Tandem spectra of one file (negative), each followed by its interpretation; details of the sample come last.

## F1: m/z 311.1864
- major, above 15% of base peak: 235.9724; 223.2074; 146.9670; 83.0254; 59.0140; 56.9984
The ion is C17H27O5-. A better scan would help confirm this. (p = 0.91) The spectrum may be mixed. Observed at 25.7 min. CE 30.
Peak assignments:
223.2074 C15H27O- (loss of C2O4)
59.0140 C2H3O2-
56.9984 C2HO2-

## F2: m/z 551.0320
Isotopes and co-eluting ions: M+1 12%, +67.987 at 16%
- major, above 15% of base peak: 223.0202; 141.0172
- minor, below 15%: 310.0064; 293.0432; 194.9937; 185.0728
Probably not a sample metabolite as such: salt cluster ion, C14H21O14Na6-. A better scan would help confirm this. (p = 0.74). Observed at 25.7 min. CE 30.

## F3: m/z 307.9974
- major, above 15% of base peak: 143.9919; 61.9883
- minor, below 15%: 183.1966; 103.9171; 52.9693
Probably not a sample metabolite as such: salt cluster ion, C6H9NO9Na3-. (p = 0.96). Observed at 25.7 min. CE 30.

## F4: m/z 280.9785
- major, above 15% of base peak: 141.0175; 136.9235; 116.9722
Probably not a sample metabolite as such: salt cluster ion, C6H9O6ClNa3-. A better scan would help confirm this. (p = 0.93) The spectrum may be mixed. Observed at 25.7 min. CE 30.

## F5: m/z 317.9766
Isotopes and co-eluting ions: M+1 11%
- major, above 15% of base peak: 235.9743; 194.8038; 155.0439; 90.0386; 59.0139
Probably not a sample metabolite as such: salt cluster ion, C6H11NO8PNaK-. A better scan would help confirm this. (p = 0.93). Observed at 25.7 min. CE 30.

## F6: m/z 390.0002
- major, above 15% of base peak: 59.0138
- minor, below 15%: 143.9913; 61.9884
Probably not a sample metabolite as such: salt cluster ion, C8H12NO11Na4-. (p = 0.97) The spectrum may be mixed. Observed at 25.7 min. CE 30.

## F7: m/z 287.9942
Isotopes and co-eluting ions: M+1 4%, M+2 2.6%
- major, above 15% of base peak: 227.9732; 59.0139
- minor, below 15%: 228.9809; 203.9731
Mass differences fit C2H4O2 to 227.9732. Tentative formulas, best first: C8H8N3O5P2- (100% of fragment height); C6H11NO8PS- (100% of fragment height). Top candidate: [M-H]- of C8H9N3O5P2. Under C8H8N3O5P2-: main product ions: 227.9732 C6H4N3O3P2-, 203.9731 C4H4N3O3P2-, 59.0139 C2H3O2-. Observed at 25.7 min. CE 30.

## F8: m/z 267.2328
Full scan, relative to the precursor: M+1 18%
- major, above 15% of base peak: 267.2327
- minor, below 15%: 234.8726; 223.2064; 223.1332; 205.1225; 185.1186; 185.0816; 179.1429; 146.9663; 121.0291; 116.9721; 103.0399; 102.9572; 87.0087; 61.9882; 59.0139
Tentative composition C17H31O2-. Observed at 25.7 min. CE 30.

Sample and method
Organism or sample type: Caenorhabditis elegans
Acquired on: Thermo Orbitrap ID-X Tribrid
Study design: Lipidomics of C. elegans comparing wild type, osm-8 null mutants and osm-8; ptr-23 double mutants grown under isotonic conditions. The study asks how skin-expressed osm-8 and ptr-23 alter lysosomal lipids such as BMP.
Method: negative mode lipidomics, C18
Genotype: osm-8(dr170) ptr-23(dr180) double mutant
Material: whole worms (day 1 adults)
Medium: NGM plates with OP50, 51 mM NaCl
Time: day 1 adult
Dataset: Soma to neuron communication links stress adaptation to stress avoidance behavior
